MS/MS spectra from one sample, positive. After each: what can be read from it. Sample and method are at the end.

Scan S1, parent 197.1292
70.0654 4 C4H8N+
84.0809 40 C5H10N+
93.0699 30 C7H9+
113.9637 32
126.9555 13
130.0861 13 C6H12NO2+
131.9514 9
131.9743 11
133.9495 4
134.0963 100 C9H12N+
135.0993 10
137.0596 18 C8H9O2+
144.9657 9
172.9521 5
172.9776 10
174.9849 39
197.1281 45 precursor
ID: Tentatively alpha-Amino-1H-pyrrole-1-hexanoic acid, NC(CCCCn1cccc1)C(=O)O (C10H16N2O2, [M+H]+). A better scan would help confirm this. Confidence 0.66. Eluted at 1.4 min.
Possible structures for C10H16N2O2 [M+H]+ (probability): alpha-Amino-1H-pyrrole-1-hexanoic acid, NC(CCCCn1cccc1)C(=O)O: 0.66; not listed: 0.34

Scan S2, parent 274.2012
70.0654 4 C4H8N+
72.0812 10 C4H10N+
84.0808 15 C5H10N+
84.9599 8
86.0965 22 C5H12N+
91.0544 2 C7H7+
100.0754 3 C5H10NO+
133.0317 3
158.9277 6
162.0759 2 C6H12NO4+
186.9229 3
196.1693 6 C12H22NO+
204.9331 7
214.9176 4
215.0526 4
220.1692 3 C14H22NO+
232.9287 27
238.1791 17 C14H24NO2+
250.9383 15
256.1903 35 C14H26NO3+
257.1927 3
274.2007 100 precursor
ID: Ion C14H28NO4+, likely [M+H]+ of C14H27NO4; structure open. Confidence 0.85. Eluted at 1.3 min.

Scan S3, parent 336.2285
70.0655 22 C4H8N+
72.0810 18 C4H10N+
84.0445 5 C4H6NO+
84.0808 13 C5H10N+
86.0965 23 C5H12N+
107.0490 13 C7H7O+
116.0705 7 C5H10NO2+
129.1025 6 C6H13N2O+
143.1176 4 C7H15N2O+
146.0597 14 C9H8NO+
188.0562 9
188.0709 16
206.1174 100 C12H16NO2+
207.1208 13
229.0976 19
319.1277 6
336.2280 66 precursor
ID: Ion C18H30N3O3+, likely [M+H]+ of C18H29N3O3; structure open. A better scan would help confirm this. Confidence 0.90. Eluted at 1.3 min.
Possible structures for C18H29N3O3 [M+H]+ (probability): CC(=O)NCCCCNCCCNC(=O)CCc1ccc(O)cc1 (in silico): 0.20; not listed: 0.80

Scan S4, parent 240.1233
69.0702 13 C5H9+
70.0654 13 C4H8N+
72.0808 5 C4H10N+
73.0650 4 C4H9O+
82.0651 4 C5H8N+
84.0449 4 C4H6NO+
84.0809 26 C5H10N+
84.9598 5
86.0963 7 C5H12N+
89.0597 26 C4H9O2+
95.0854 4 C7H11+
97.0647 4 C6H9O+
108.0443 35 C6H6NO+
120.0801 5 C8H10N+
126.0550 36 C6H8NO2+
130.0863 12 C6H12NO2+
134.0964 48 C9H12N+
163.0755 6 C10H11O2+
194.9435 7
197.1283 25
217.9589 4
240.1230 100 precursor
ID: The ion is C12H18NO4+. A better scan would help confirm this. Confidence 0.96. Eluted at 1.4 min.
Possible structures for C12H17NO4 [M+H]+ (probability): CCc1c(O)c(=O)ccn1CCCCC(=O)O (in silico): 0.16; not listed: 0.84

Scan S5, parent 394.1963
70.0655 14 C4H8N+
72.0810 74 C4H10N+
84.0444 5 C4H6NO+
84.0809 16 C5H10N+
86.0966 29 C5H12N+
110.0713 4 C5H8N3+
120.0808 100 C8H10N+
121.0839 5
129.1022 12 C6H13N2O+
130.0500 4 C5H8NO3+
136.0758 11 C8H10NO+
140.0685 6
148.0604 11 C5H10NO4+
156.0768 4 C6H10N3O2+
164.1072 6 C10H14NO+
219.1495 53 C13H19N2O+
220.1521 6
247.1442 17 C14H19N2O2+
295.1284 17 C14H19N2O5+
309.1801 6 C16H25N2O4+
314.2052 4
341.1552 6
ID: Tentatively Val-Phe-Glu, CC(C)C(N)C(=O)NC(Cc1ccccc1)C(=O)NC(CCC(=O)O)C(=O)O or a related isomer (C19H27N3O6, [M+H]+). Confidence 0.53. Eluted at 1.4 min.
Possible structures for C19H27N3O6 [M+H]+ (probability): Val-Phe-Glu, CC(C)C(N)C(=O)NC(Cc1ccccc1)C(=O)NC(CCC(=O)O)C(=O)O: 0.53; not listed: 0.47

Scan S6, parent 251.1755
59.0494 4 C3H7O+
69.0702 9 C5H9+
70.0652 5 C4H8N+
84.0808 6 C5H10N+
84.9597 5
86.0965 100 C5H12N+
87.1000 4
103.1230 6 C5H15N2+
104.1069 24 C5H14NO+
121.0648 13 C8H9O+
134.0323 10
149.0592 18 C9H9O2+
158.9268 4
206.0924 16
228.9141 5
232.9282 12
234.1494 17 C14H20NO2+
251.1754 86 precursor
ID: Ion C14H23N2O2+, likely [M+H]+ of C14H22N2O2; structure open. Confidence 0.71. Eluted at 1.2 min.
Possible structures for C14H22N2O2 [M+H]+ (probability): NCCCCCNC(=O)CCc1ccccc1O (in silico): 0.06; NCCCCCNC(=O)CCc1ccc(O)cc1 (in silico): 0.05; not listed: 0.89

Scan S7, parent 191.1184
60.0448 5 C2H6NO+
98.0598 5 C5H8NO+
104.0527 9
116.9661 7
130.0650 100 C9H8N+
131.0685 12
132.0806 6 C9H10N+
133.0314 5
133.0647 5 C9H9O+
139.9819 11
144.0654 8
146.0599 7 C9H8NO+
150.0584 6
167.9768 21
174.0911 15 C11H12NO+
ID: Tentatively Tryptophanol, NC(CO)Cc1c[nH]c2ccccc12 (C11H14N2O, [M+H]+). Confidence 0.69. Eluted at 1.1 min.
Possible structures for C11H14N2O [M+H]+ (probability): Tryptophanol, NC(CO)Cc1c[nH]c2ccccc12: 0.69; not listed: 0.31

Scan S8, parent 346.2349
70.0655 20 C4H8N+
72.0811 74 C4H10N+
84.0444 6 C4H6NO+
84.0808 8 C5H10N+
86.0965 100 C5H12N+
87.0999 6
102.0550 6 C4H8NO2+
116.0706 10 C5H10NO2+
118.0862 7 C5H12NO2+
183.1132 7 C9H15N2O2+
199.1806 38 C11H23N2O+
200.1834 6
201.1228 14 C9H17N2O3+
227.1749 11 C12H23N2O2+
229.1183 28 C10H17N2O4+
304.1287 10
ID: Tentatively Leu-Thr-Ile, CCC(C)C(NC(=O)C(NC(=O)C(N)CC(C)C)C(C)O)C(=O)O or a related isomer (C16H31N3O5, [M+H]+). Confidence 0.51. Eluted at 1.4 min.

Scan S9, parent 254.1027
57.0704 22 C4H9+
69.0702 11 C5H9+
70.0654 25 C4H8N+
72.0810 11 C4H10N+
84.0809 26 C5H10N+
105.0701 47 C8H9+
116.0703 10 C5H10NO2+
120.0806 29 C8H10N+
123.0439 22 C7H7O2+
123.0551 23
136.0755 11 C8H10NO+
145.0647 11 C10H9O+
164.0706 28 C9H10NO2+
191.0689 27
191.0819 31
195.0650 29 C10H11O4+
208.0962 59 C11H14NO3+
213.9230 67
231.9321 10
236.1278 100
237.0748 46 C12H13O5+
254.1012 12 precursor
ID: Tentative composition C12H16NO5+. Confidence 0.53. Eluted at 1.1 min.

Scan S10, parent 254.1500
57.0704 10 C4H9+
70.0655 11 C4H8N+
81.0447 7 C4H5N2+
84.0809 4 C5H10N+
86.0966 6 C5H12N+
112.0757 7 C6H10NO+
120.0808 7 C8H10N+
123.0552 100 C6H7N2O+
213.9230 19
254.1501 21 precursor
ID: Tentative composition C12H20N3O3+. This ion alone may not settle the call. Confidence 0.53. Eluted at 1.4 min.

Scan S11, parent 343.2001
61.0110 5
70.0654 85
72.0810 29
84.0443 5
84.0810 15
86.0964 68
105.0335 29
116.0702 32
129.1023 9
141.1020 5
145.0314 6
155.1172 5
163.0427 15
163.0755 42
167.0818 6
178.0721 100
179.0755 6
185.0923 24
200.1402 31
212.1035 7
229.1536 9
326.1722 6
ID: Small ions: 129.1023 C6H13N2O+, 116.0702 C5H10NO2+, 86.0964 C5H12N+, 84.0810 C5H10N+, 72.0810 C4H10N+, 70.0654 C4H8N+. No formula scored well. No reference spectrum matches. Eluted at 1.4 min.

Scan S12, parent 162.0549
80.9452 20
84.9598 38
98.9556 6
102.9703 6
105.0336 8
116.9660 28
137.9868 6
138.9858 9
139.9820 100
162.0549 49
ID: Reads as magnesium adduct ion (MgC3H12N3OS+). Confidence 0.56. Eluted at 1.1 min.

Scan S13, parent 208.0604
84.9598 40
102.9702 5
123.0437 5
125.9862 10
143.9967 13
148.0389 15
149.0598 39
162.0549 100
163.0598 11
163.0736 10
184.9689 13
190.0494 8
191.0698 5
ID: Reads as calcium adduct ion (CaC4H14N3O4+). Confidence 0.60. Eluted at 1.1 min.

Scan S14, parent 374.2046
70.0655 42 C4H8N+
72.0811 60 C4H10N+
84.0446 24 C4H6NO+
84.0809 27 C5H10N+
86.0965 100 C5H12N+
87.0553 47 C3H7N2O+
115.0498 10 C4H7N2O2+
129.1021 26 C6H13N2O+
130.0500 11 C5H8NO3+
132.0765 56 C4H10N3O2+
136.0757 40 C8H10NO+
140.0688 9
143.1178 9 C7H15N2O+
147.0766 33 C5H11N2O3+
175.0337 15
189.1236 11 C8H17N2O3+
209.0549 14
226.0821 23 C9H12N3O4+
242.1498 8 C11H20N3O3+
243.1088 22 C9H15N4O4+
294.1439 15 C14H20N3O4+
340.1482 8
ID: Tentatively Leu-Asn-Gln, CC(C)CC(N)C(=O)NC(CC(N)=O)C(=O)NC(CCC(N)=O)C(=O)O or a related isomer (C15H27N5O6, [M+H]+). Likely class: Polypeptides. Confidence 0.51. Eluted at 1.1 min.

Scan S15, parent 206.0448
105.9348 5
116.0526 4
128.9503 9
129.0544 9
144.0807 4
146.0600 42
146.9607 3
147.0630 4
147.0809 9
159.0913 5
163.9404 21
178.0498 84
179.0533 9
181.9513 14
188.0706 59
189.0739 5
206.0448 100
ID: Tentatively xanthurenic acid, O=C(O)c1cc(O)c2cccc(O)c2n1 (C10H7NO4, [M+H]+). Eluted at 1.1 min.

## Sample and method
Species: Mus musculus
Instrument: Q Exactive
Study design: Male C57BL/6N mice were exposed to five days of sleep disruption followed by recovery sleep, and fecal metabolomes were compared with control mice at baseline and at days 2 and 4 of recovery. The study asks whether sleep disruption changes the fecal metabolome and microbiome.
Material: feces
Method: C18 UHPLC, Q Exactive, positive mode
Strain: C57BL/6N
Data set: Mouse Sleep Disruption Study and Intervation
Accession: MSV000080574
